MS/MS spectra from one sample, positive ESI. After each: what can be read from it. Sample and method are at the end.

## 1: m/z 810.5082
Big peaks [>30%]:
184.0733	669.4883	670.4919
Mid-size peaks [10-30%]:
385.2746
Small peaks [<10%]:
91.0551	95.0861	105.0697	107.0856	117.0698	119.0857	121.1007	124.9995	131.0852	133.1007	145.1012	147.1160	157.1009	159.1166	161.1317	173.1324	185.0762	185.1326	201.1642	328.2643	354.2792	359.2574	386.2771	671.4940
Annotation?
Best ion formula, uncertain: C47H73NO8P+. Class: Glycerophospholipids. RT 9.7 min.
Peak assignments: 385.2746: C25H37O3+; 669.4883: C45H65O4+

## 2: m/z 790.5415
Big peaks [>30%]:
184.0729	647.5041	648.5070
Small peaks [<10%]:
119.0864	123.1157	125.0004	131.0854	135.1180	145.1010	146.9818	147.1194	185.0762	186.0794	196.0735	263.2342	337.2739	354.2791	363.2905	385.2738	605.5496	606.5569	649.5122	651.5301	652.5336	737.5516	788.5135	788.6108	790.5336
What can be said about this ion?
C45H77NO8P+; most likely C45H76NO8P as [M+H]+. No structure assigned. Class: Glycerophospholipids. RT 10.2 min.
Peak assignments: 605.5496: C39H73O4+; 647.5041: C43H67O4+; 790.5336: C45H77NO8P+ (precursor)

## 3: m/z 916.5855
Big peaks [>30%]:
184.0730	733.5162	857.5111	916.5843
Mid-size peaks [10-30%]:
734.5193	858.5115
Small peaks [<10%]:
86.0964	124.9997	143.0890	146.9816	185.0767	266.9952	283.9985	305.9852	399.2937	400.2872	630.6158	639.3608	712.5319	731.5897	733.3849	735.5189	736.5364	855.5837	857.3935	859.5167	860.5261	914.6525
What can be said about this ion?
Best ion formula, uncertain: C53H84NNaO8P+. RT 10.3 min.
Peak assignments: 857.5111: C50H75NaO8P+ (C3H9N lost); 916.5843: C53H84NNaO8P+ (precursor)

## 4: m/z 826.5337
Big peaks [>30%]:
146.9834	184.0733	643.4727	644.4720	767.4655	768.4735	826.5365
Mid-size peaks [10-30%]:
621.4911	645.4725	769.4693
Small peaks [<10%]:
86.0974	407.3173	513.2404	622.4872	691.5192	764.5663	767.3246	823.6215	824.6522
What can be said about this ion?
C46H78NNaO8P+; most likely C46H78NO8P as [M+Na]+. No structure assigned. A better scan would help confirm this. RT 10.9 min.
Peak assignments: 146.9834: C4H4O4P+; 643.4727: C43H63O4+; 767.4655: C43H69NaO8P+ (C3H9N lost); 768.4735: C43H70NaO8P+•; 826.5365: C46H78NNaO8P+ (precursor)

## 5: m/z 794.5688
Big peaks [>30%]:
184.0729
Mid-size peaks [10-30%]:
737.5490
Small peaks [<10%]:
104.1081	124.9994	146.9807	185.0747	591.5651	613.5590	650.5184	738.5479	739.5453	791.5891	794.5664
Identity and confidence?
Best ion formula, uncertain: C45H81NO8P+. RT 11.1 min.
Peak assignments: 737.5490: C43H78O7P+ (C2H3NO lost); 794.5664: C45H81NO8P+ (precursor)

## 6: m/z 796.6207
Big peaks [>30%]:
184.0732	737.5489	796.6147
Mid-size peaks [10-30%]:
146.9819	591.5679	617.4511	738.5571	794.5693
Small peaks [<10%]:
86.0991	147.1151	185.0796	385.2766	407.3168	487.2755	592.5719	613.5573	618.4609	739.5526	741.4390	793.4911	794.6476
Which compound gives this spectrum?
Best ion formula, uncertain: C44H88NNaO7P+. Class: Glycerophospholipids. RT 11.1 min.
Peak assignments: 146.9819: C2H5NaO4P+; 407.3168: C25H43O4+; 613.5573: C41H73O3+; 737.5489: C41H79NaO7P+ (C3H9N lost); 796.6147: C44H88NNaO7P+ (precursor)

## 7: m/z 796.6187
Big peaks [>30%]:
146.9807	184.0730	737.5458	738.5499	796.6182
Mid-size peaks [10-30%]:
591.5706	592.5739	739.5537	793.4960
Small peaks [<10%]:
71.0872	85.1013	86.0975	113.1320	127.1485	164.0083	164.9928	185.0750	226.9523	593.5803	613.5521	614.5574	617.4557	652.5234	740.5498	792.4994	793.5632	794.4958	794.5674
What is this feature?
Best ion formula, uncertain: C44H88NNaO7P+. Class: Glycerophospholipids. RT 13.1 min.
Peak assignments: 146.9807: C2H5NaO4P+; 737.5458: C41H79NaO7P+ (C3H9N lost); 796.6182: C44H88NNaO7P+ (precursor)

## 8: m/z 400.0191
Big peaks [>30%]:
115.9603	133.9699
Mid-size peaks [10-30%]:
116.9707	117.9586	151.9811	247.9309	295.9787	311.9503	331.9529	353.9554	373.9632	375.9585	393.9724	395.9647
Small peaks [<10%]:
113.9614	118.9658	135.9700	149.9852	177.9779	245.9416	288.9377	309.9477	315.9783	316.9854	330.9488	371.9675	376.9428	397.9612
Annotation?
Reads as inorganic or metal-containing ion. RT 13.4 min.

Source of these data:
Source given for the study: food metagenome
Mass spectrometer: maXis
Run details: material: Mackerel_raw; method: C18 reverse phase UHPLC, ESI positive, Bruker maXis impact HD
Study: GFOP - Food - Beverage - Data set 1
MassIVE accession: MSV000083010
